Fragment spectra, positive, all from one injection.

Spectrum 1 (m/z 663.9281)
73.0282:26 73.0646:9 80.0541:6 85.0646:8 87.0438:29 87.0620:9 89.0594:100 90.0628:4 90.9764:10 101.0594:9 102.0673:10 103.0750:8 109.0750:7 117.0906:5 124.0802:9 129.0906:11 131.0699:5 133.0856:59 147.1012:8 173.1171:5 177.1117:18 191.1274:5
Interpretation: By mass alone: 147.1012 C7H15O3+, 131.0699 C6H11O3+, 129.0906 C7H13O2+, 117.0906 C6H13O2+, 103.0750 C5H11O2+, 101.0594 C5H9O2+, 89.0594 C4H9O2+, 87.0438 C4H7O2+, 85.0646 C5H9O+, 73.0646 C4H9O+, 73.0282 C3H5O2+. Possible markers: 89.0594 (polyethylene glycol unit). No confident formula. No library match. Observed at 409 s.

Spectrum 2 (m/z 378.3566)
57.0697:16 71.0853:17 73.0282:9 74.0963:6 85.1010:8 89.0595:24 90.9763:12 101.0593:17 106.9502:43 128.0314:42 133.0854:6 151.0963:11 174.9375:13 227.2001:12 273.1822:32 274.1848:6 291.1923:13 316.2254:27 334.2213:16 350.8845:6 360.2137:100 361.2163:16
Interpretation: Tentative composition C21H48NO4+. A better scan would help confirm this. Observed at 405 s.

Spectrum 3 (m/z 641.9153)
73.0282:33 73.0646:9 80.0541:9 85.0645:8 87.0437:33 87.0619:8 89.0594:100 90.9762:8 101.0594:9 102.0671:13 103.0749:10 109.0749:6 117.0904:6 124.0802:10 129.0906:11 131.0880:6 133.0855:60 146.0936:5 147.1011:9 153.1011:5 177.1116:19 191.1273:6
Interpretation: By mass alone: 147.1011 C7H15O3+, 129.0906 C7H13O2+, 117.0904 C6H13O2+, 103.0749 C5H11O2+, 101.0594 C5H9O2+, 89.0594 C4H9O2+, 87.0437 C4H7O2+, 85.0645 C5H9O+, 73.0646 C4H9O+, 73.0282 C3H5O2+. Possible markers: 89.0594 (polyethylene glycol unit). No confident formula. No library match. Observed at 405 s.

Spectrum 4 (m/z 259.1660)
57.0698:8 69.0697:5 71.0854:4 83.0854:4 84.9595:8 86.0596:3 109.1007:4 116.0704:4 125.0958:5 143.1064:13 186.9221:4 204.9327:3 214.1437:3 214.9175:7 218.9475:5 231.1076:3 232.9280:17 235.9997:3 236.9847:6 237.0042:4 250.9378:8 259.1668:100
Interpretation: Ion formula C15H24NaO2+; adduct and structure open. This ion alone may not settle the call. Observed at 410 s.

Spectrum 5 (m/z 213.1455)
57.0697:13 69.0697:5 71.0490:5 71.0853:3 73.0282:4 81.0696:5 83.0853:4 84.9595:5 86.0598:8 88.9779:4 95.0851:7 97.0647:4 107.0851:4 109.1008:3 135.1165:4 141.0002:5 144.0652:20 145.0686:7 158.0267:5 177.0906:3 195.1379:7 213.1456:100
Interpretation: Tentative composition C10H22NaO3+. Observed at 405 s.

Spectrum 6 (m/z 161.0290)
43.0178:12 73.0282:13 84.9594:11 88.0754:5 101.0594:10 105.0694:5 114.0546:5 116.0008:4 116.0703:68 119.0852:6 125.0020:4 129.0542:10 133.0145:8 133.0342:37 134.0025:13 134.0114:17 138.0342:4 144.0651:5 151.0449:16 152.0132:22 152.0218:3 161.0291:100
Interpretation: Losses from the precursor: CO to 133.0342. No confident formula. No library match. Observed at 404 s.

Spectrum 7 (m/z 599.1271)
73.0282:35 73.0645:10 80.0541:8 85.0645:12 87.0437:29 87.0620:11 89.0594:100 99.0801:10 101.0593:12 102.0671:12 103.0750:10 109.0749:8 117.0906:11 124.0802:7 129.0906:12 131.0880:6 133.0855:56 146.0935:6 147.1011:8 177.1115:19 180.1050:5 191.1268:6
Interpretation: By mass alone: 147.1011 C7H15O3+, 129.0906 C7H13O2+, 117.0906 C6H13O2+, 103.0750 C5H11O2+, 101.0593 C5H9O2+, 99.0801 C6H11O+, 89.0594 C4H9O2+, 87.0437 C4H7O2+, 85.0645 C5H9O+, 73.0645 C4H9O+, 73.0282 C3H5O2+. Possible markers: 89.0594 (polyethylene glycol unit). No confident formula. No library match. Observed at 408 s.

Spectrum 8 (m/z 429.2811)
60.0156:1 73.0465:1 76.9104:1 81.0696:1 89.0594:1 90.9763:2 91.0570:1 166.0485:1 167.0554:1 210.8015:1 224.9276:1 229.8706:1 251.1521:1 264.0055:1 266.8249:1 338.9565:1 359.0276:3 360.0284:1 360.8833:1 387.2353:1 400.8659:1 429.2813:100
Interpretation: Losses from the precursor: C3H6 to 387.2353. By mass alone: 167.0554 C6H7N4O2+, 89.0594 C4H9O2+, 81.0696 C6H9+. Possible markers: 89.0594 (polyethylene glycol unit). No confident formula. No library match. Observed at 407 s.

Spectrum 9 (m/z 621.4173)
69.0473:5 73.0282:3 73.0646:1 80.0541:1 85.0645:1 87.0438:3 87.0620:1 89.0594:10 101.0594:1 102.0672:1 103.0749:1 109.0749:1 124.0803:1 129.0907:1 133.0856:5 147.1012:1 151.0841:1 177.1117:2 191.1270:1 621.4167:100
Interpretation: Ion C30H62NaO11+, likely [M+Na]+ of C30H62O11; structure open. This ion alone may not settle the call. Confidence 0.77. Observed at 405 s.
Peaks: m/z 73.0282 C3H5O2+; m/z 73.0646 C4H9O+; m/z 85.0645 C5H9O+; m/z 87.0438 C4H7O2+; m/z 89.0594 C4H9O2+; m/z 101.0594 C5H9O2+; m/z 103.0749 C5H11O2+; m/z 129.0907 C7H13O2+; m/z 147.1012 C7H15O3+; m/z 177.1117 C8H17O4+; m/z 191.1270 C9H19O4+; m/z 621.4167 precursor

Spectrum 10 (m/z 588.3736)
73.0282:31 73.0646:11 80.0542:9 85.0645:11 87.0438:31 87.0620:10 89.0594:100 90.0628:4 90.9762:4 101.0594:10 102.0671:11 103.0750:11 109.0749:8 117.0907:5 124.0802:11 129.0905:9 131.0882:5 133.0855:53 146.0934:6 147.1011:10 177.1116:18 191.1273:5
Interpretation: By mass alone: 147.1011 C7H15O3+, 129.0905 C7H13O2+, 117.0907 C6H13O2+, 103.0750 C5H11O2+, 101.0594 C5H9O2+, 89.0594 C4H9O2+, 87.0438 C4H7O2+, 85.0645 C5H9O+, 73.0646 C4H9O+, 73.0282 C3H5O2+. Possible markers: 89.0594 (polyethylene glycol unit). Candidate ion formulas, none certain: C30H54NO10+ 0.09. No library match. Observed at 408 s.

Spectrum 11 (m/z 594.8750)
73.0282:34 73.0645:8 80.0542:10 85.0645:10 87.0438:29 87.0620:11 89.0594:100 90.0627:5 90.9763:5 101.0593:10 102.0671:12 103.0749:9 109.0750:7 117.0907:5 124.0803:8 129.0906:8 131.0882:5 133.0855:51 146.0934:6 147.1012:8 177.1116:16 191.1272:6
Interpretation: By mass alone: 147.1012 C7H15O3+, 129.0906 C7H13O2+, 117.0907 C6H13O2+, 103.0749 C5H11O2+, 101.0593 C5H9O2+, 89.0594 C4H9O2+, 87.0438 C4H7O2+, 85.0645 C5H9O+, 73.0645 C4H9O+, 73.0282 C3H5O2+. Possible markers: 89.0594 (polyethylene glycol unit). No confident formula. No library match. Observed at 406 s.

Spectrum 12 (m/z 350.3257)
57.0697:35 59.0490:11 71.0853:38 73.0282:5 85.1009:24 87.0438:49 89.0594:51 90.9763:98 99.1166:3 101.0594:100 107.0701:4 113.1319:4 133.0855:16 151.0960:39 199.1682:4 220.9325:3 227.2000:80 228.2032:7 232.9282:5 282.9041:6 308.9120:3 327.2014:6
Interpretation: Ion C19H44NO4+, likely [M+NH4]+ of C19H40O4; structure open. Likely class: Organooxygen compounds. Confidence 0.86. Observed at 406 s.
Chance of each structure for C19H40O4 [M+NH4]+: 2-[2-(2-tridecoxyethoxy)ethoxy]ethanol, CCCCCCCCCCCCCOCCOCCOCCO: 45%; 2-[2-[2-(11-methyldodecoxy)ethoxy]ethoxy]ethanol, CC(C)CCCCCCCCCCOCCOCCOCCO: 5%; other: 50%
Peaks: m/z 57.0697 C4H9+; m/z 59.0490 C3H7O+; m/z 71.0853 C5H11+; m/z 73.0282 C3H5O2+; m/z 85.1009 C6H13+; m/z 87.0438 C4H7O2+; m/z 101.0594 C5H9O2+; m/z 113.1319 C8H17+; m/z 151.0960 C6H15O4+

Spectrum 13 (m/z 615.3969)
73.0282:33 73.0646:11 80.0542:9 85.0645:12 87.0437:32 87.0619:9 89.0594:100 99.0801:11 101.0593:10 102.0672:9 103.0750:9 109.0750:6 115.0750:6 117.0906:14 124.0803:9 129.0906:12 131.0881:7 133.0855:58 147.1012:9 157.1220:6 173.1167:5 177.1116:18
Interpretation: By mass alone: 173.1167 C9H17O3+, 157.1220 C9H17O2+, 147.1012 C7H15O3+, 129.0906 C7H13O2+, 117.0906 C6H13O2+, 115.0750 C6H11O2+, 103.0750 C5H11O2+, 101.0593 C5H9O2+, 99.0801 C6H11O+, 89.0594 C4H9O2+, 87.0437 C4H7O2+, 85.0645 C5H9O+, 73.0646 C4H9O+, 73.0282 C3H5O2+. Possible markers: 89.0594 (polyethylene glycol unit). Candidate ion formulas, none certain: C31H61NaO8P+ 0.50. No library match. Observed at 407 s.

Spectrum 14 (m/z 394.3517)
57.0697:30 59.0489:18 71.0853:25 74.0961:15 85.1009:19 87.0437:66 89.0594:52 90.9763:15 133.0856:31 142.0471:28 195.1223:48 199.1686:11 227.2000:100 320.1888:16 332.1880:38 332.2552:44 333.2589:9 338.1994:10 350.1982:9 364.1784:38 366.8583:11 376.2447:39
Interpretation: Tentative composition C21H48NO5+. Observed at 406 s.

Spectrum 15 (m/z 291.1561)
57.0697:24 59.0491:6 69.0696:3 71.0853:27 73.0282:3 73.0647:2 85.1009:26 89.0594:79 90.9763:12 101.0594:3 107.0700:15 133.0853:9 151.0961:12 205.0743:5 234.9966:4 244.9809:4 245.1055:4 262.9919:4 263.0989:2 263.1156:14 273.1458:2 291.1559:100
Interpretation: By mass alone: 151.0961 C6H15O4+, 107.0700 C4H11O3+, 89.0594 C4H9O2+, 85.1009 C6H13+, 71.0853 C5H11+, 59.0491 C3H7O+, 57.0697 C4H9+. Possible markers: 89.0594 (polyethylene glycol unit). No confident formula. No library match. Observed at 409 s.

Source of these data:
Sample origin: Archangium primigenium
MS platform: Orbitrap Fusion
Method: Orbitrap Fusion
Title: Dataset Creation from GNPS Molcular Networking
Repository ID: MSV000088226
